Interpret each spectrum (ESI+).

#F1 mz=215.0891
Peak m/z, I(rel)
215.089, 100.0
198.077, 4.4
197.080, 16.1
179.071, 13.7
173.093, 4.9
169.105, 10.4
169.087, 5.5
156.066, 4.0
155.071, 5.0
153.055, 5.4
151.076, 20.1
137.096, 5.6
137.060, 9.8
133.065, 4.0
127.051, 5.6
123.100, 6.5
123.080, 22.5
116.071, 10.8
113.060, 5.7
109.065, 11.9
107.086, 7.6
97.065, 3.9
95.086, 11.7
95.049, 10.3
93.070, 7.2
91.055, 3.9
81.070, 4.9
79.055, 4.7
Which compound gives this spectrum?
Precursor loses H2O to 197.080. Small ions: 173.093 C7H13N2O3+, 91.055 C7H7+, 79.055 C6H7+. Often a marker: 91.055 (benzyl or tropylium); isomers are possible. Retention 1.8 min.

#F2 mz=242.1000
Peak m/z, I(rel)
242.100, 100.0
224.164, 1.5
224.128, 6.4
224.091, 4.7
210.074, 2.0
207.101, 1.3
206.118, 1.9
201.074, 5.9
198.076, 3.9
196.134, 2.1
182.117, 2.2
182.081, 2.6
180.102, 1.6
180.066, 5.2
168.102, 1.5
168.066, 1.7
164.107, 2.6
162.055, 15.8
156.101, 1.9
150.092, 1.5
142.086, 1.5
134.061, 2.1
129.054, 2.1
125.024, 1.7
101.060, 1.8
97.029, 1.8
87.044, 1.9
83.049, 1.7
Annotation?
Ion C9H17NNaO5+, likely [M+Na]+ of C9H17NO5; structure open. Retention 1.2 min.

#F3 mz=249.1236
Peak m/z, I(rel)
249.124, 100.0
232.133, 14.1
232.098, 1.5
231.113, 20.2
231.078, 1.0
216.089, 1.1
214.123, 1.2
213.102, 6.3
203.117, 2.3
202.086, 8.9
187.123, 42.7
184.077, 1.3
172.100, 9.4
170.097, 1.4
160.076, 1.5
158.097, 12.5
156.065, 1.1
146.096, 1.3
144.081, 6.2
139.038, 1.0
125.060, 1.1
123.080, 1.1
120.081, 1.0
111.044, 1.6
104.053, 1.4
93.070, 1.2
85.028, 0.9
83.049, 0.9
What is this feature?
Ion C13H17N2O3+, likely [M+H]+ of C13H16N2O3; structure open. Retention 1.7 min.
Peaks: 144.081 C10H10N+ (loss of C3H7NO3) | 158.097 C11H12N+ (loss of C2H5NO3) | 172.100 C11H12N2+• | 187.123 C12H15N2+ (loss of CH2O3) | 202.086 C12H12NO2+ (loss of CH5NO) | 203.117 C12H15N2O+ (loss of CH2O2) | 213.102 C13H13N2O+ (loss of 2 H2O) | 231.113 C13H15N2O2+ (loss of H2O) | 249.124 C13H17N2O3+ (precursor)

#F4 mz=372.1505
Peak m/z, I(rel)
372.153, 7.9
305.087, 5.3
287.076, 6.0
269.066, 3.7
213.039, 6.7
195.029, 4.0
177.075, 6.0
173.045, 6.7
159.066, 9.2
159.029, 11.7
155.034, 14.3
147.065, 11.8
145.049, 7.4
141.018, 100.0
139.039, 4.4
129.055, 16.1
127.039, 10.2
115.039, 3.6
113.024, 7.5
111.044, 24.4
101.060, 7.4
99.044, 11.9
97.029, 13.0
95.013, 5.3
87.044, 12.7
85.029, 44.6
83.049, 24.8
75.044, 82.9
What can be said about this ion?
Tentatively COC1OC(C(=O)O)C(OC2OC(C)C(O)C(O)C2O)C(O)C1O or a related isomer (C13H22O11, [M+NH4]+). Class: Organooxygen compounds. Retention 1.3 min.
Peaks: 75.044 C3H7O2+ | 83.049 C5H7O+ | 85.029 C4H5O2+ | 87.044 C4H7O2+ | 95.013 C5H3O2+ | 97.029 C5H5O2+ | 99.044 C5H7O2+ | 101.060 C5H9O2+ | 111.044 C6H7O2+ | 113.024 C5H5O3+ | 127.039 C6H7O3+ | 129.055 C6H9O3+ | 139.039 C7H7O3+ | 141.018 C6H5O4+ | 145.049 C6H9O4+ | 147.065 C6H11O4+ | 155.034 C7H7O4+ | 159.029 C6H7O5+ | 159.066 C7H11O4+ | 173.045 C7H9O5+ (loss of C6H17NO6) | 177.075 C7H13O5+ (loss of C6H13NO6) | 287.076 C12H15O8+ (loss of CH11NO3) | 305.087 C12H17O9+ (loss of CH9NO2) | 372.153 C13H26NO11+ (precursor)

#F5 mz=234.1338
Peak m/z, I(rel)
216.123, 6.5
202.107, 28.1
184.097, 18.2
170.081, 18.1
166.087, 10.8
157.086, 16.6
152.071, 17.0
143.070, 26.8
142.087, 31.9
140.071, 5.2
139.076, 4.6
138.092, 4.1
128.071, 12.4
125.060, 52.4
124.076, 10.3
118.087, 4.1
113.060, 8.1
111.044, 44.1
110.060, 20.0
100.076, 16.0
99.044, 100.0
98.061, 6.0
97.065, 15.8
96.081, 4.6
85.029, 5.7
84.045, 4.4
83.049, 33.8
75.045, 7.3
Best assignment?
Tentatively N-(4-hydroxy-2,5-dimethoxy-6-methyloxan-3-yl)acetamide, COC1OC(C)C(OC)C(O)C1NC(C)=O or a related isomer (C10H19NO5, [M+H]+). Class: Organooxygen compounds. Retention 1.7 min.
Peaks: 75.045 C3H7O2+ (loss of C7H13NO3) | 83.049 C5H7O+ (loss of C5H13NO4) | 84.045 C4H6NO+ (loss of C6H14O4) | 85.029 C4H5O2+ (loss of C6H15NO3) | 96.081 C6H10N+ (loss of C4H10O5) | 97.065 C6H9O+ (loss of C4H11NO4) | 98.061 C5H8NO+ (loss of C5H12O4) | 99.044 C5H7O2+ (loss of C5H13NO3) | 100.076 C5H10NO+ (loss of C5H10O4) | 110.060 C6H8NO+ (loss of C4H12O4) | 111.044 C6H7O2+ (loss of C4H13NO3) | 113.060 C6H9O2+ (loss of C4H11NO3) | 118.087 C5H12NO2+ (loss of C5H8O3) | 124.076 C7H10NO+ (loss of C3H10O4) | 125.060 C7H9O2+ (loss of C3H11NO3) | 128.071 C6H10NO2+ (loss of C4H10O3) | 138.092 C8H12NO+ (loss of C2H8O4) | 139.076 C8H11O2+ (loss of C2H9NO3) | 140.071 C7H10NO2+ (loss of C3H10O3) | 142.087 C7H12NO2+ (loss of C3H8O3) | 143.070 C7H11O3+ (loss of C3H9NO2) | 152.071 C8H10NO2+ (loss of C2H10O3) | 157.086 C8H13O3+ (loss of C2H7NO2) | 166.087 C9H12NO2+ (loss of CH8O3) | 170.081 C8H12NO3+ (loss of C2H8O2) | 184.097 C9H14NO3+ (loss of CH6O2) | 202.107 C9H16NO4+ (loss of CH4O) | 216.123 C10H18NO4+ (loss of H2O)

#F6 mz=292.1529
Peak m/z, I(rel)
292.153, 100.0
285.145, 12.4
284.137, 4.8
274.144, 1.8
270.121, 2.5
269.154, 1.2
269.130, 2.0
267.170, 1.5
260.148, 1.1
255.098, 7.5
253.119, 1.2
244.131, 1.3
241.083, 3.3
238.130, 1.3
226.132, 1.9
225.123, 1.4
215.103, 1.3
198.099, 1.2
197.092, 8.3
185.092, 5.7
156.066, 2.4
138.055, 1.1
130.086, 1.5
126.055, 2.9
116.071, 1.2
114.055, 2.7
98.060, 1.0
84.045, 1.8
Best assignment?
Small ions: 156.066 C7H10NO3+, 138.055 C7H8NO2+, 130.086 C6H12NO2+, 126.055 C6H8NO2+, 116.071 C5H10NO2+, 114.055 C5H8NO2+, 98.060 C5H8NO+, 84.045 C4H6NO+. Retention 1.2 min.

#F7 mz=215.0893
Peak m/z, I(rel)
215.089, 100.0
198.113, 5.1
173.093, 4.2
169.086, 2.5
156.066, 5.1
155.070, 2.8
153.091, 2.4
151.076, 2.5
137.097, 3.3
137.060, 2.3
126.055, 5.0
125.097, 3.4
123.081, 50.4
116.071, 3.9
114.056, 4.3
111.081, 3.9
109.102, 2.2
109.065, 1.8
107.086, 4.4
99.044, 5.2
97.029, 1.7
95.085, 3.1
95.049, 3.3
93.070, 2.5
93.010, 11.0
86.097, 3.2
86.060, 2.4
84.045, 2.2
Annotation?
Ion C8H16NaO5+, likely [M+Na]+ of C8H16O5; structure open. A better scan would help confirm this. Retention 1.4 min.
Peaks: 93.070 C7H9+ (loss of CH7NaO5) | 95.049 C6H7O+ (loss of C2H9NaO4) | 95.085 C7H11+ (loss of CH5NaO5) | 99.044 C5H7O2+ (loss of C3H9NaO3) | 107.086 C8H11+ (loss of H5NaO5) | 111.081 C7H11O+ (loss of CH5NaO4) | 123.081 C8H11O+ (loss of H5NaO4) | 137.060 C8H9O2+ (loss of H7NaO3) | 155.070 C8H11O3+ (loss of H5NaO2) | 215.089 C8H16NaO5+ (precursor)

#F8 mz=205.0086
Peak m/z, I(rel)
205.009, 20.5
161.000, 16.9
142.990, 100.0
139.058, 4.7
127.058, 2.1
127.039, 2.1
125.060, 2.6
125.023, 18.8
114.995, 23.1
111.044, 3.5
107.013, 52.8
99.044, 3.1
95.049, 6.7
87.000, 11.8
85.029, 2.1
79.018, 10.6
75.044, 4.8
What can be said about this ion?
Reads as calcium adduct ion (CaC5H11NO3S+). Retention 1.2 min.

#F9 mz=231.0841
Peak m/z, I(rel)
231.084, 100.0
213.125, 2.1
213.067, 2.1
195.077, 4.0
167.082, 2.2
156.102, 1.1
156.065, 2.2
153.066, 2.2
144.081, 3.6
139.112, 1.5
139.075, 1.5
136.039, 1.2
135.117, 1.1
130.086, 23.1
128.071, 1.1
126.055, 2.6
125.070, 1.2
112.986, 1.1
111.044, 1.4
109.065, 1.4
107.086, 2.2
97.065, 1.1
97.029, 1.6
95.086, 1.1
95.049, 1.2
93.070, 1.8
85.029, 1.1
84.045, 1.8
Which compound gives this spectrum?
Best ion formula, uncertain: C8H16NaO6+. A better scan would help confirm this. Retention 1.2 min.

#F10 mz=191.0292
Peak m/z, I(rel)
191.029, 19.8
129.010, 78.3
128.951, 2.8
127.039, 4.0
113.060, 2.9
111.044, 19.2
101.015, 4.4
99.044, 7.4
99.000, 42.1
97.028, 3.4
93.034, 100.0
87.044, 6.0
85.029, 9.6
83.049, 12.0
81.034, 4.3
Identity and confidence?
Ranked ion formulas (unconfirmed): C7H12O2PS+, score 0.13. Retention 1.1 min.

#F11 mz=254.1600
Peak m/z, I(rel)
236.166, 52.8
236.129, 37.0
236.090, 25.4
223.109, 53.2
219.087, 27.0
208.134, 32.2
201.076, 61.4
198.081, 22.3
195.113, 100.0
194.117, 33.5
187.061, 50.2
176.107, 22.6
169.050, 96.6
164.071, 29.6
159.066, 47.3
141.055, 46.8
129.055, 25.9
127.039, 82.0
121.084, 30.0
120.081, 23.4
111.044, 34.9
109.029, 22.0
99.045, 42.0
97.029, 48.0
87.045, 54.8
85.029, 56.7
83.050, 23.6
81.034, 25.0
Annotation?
Best ion formula, uncertain: C10H24NO6+. The call may need more than this one scan. Retention 1.2 min.

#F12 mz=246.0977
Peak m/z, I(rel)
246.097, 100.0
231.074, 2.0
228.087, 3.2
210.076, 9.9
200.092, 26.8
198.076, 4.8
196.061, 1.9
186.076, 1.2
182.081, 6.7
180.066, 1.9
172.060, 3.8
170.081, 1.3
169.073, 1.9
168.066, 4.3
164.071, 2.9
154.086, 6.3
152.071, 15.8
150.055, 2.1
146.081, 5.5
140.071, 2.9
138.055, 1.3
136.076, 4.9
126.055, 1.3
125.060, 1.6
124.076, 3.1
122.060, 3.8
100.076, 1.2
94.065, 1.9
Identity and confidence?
Tentatively Mycosporine glycine, COC1=C(NCC(=O)O)CC(O)(CO)CC1=O (C10H15NO6, [M+H]+). Class: Carboxylic acids and derivatives. Retention 1.0 min.
Peaks: 94.065 C6H8N+ (loss of C4H8O6) | 100.076 C5H10NO+ (loss of C5H6O5) | 122.060 C7H8NO+ (loss of C3H8O5) | 124.076 C7H10NO+ (loss of C3H6O5) | 125.060 C7H9O2+ (loss of C3H7NO4) | 126.055 C6H8NO2+ (loss of C4H8O4) | 136.076 C8H10NO+ (loss of C2H6O5) | 138.055 C7H8NO2+ (loss of C3H8O4) | 140.071 C7H10NO2+ (loss of C3H6O4) | 146.081 C6H12NO3+ (loss of C4H4O3) | 150.055 C8H8NO2+ (loss of C2H8O4) | 152.071 C8H10NO2+ (loss of C2H6O4) | 154.086 C8H12NO2+ (loss of C2H4O4) | 164.071 C9H10NO2+ (loss of CH6O4) | 168.066 C8H10NO3+ (loss of C2H6O3) | 170.081 C8H12NO3+ (loss of C2H4O3) | 172.060 C7H10NO4+ (loss of C3H6O2) | 180.066 C9H10NO3+ (loss of CH6O3) | 182.081 C9H12NO3+ (loss of CH2O2 + H2O) | 186.076 C8H12NO4+ (loss of C2H4O2) | 196.061 C9H10NO4+ (loss of CH6O2) | 198.076 C9H12NO4+ (loss of CH4O2) | 200.092 C9H14NO4+ (loss of CH2O2) | 210.076 C10H12NO4+ (loss of 2 H2O) | 228.087 C10H14NO5+ (loss of H2O) | 246.097 C10H16NO6+ (precursor)
Candidates for C10H15NO6 [M+H]+, with the chance of each: 53% Mycosporine glycine, COC1=C(NCC(=O)O)CC(O)(CO)CC1=O | 47% none of these

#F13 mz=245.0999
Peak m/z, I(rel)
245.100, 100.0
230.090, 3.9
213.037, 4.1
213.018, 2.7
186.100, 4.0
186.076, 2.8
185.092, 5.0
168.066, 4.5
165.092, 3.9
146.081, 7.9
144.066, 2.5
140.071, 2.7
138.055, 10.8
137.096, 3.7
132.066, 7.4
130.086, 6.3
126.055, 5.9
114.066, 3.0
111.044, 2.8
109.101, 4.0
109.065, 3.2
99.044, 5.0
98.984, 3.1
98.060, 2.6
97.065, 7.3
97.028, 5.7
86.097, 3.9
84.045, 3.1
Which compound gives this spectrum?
Small ions: 168.066 C8H10NO3+, 140.071 C7H10NO2+, 138.055 C7H8NO2+, 126.055 C6H8NO2+, 114.066 C4H8N3O+, 109.065 C7H9O+, 98.060 C5H8NO+, 86.097 C5H12N+, 84.045 C4H6NO+. Often a marker: 86.097 (leucine or isoleucine immonium), 84.045 (glutamate or glutamine fragment); isomers are possible. Retention 1.2 min.

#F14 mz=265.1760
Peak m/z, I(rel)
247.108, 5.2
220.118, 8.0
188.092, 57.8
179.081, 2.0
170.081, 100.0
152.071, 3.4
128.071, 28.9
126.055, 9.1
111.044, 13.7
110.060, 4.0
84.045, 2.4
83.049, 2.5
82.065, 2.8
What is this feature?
Ion C11H25N2O5+, likely [M+NH4]+ of C11H21NO5; structure open. Retention 1.8 min.
Peaks: 111.044 C6H7O2+ (loss of C5H18N2O3) | 126.055 C6H8NO2+ (loss of C5H17NO3) | 128.071 C6H10NO2+ (loss of C5H15NO3) | 170.081 C8H12NO3+ (loss of C3H13NO2) | 188.092 C8H14NO4+ (loss of C3H11NO) | 220.118 C9H18NO5+ (loss of C2H7N)

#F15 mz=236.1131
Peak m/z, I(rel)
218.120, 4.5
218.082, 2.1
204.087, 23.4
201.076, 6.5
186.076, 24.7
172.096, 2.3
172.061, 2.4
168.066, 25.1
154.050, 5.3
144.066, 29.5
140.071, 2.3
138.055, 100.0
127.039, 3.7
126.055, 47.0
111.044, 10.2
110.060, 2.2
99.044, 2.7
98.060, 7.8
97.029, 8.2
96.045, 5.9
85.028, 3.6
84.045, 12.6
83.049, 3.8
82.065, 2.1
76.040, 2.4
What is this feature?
Likely Methyl 2-acetamido-2-deoxy-glucopyranoside, COC1OC(CO)C(O)C(O)C1NC(C)=O or a close isomer (C9H17NO6, [M+H]+). Class: Organooxygen compounds. Retention 1.2 min.
Peaks: 84.045 C4H6NO+ (loss of C5H12O5) | 96.045 C5H6NO+ (loss of C4H12O5) | 97.029 C5H5O2+ (loss of C4H13NO4) | 98.060 C5H8NO+ (loss of C4H10O5) | 111.044 C6H7O2+ (loss of C3H11NO4) | 126.055 C6H8NO2+ (loss of C3H10O4) | 138.055 C7H8NO2+ (loss of C2H10O4) | 144.066 C6H10NO3+ (loss of C3H8O3) | 154.050 C7H8NO3+ (loss of C2H10O3) | 168.066 C8H10NO3+ (loss of CH8O3) | 186.076 C8H12NO4+ (loss of CH6O2) | 201.076 C9H13O5+ (loss of H2O + NH3) | 204.087 C8H14NO5+ (loss of CH4O)

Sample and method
Source given for the study: environmental samples
Run details: method: laboratory 1; extract: PPL solid-phase extraction; material: algae extract 5% in marine DOM
Project: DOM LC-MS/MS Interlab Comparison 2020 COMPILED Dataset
